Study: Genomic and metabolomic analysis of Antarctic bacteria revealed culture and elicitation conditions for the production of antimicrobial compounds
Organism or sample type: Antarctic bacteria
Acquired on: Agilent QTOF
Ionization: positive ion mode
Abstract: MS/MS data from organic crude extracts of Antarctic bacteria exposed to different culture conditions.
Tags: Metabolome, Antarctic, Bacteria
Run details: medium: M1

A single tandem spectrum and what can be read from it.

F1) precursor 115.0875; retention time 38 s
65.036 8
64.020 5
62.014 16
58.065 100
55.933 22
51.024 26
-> By mass alone: 58.065 C3H8N+.
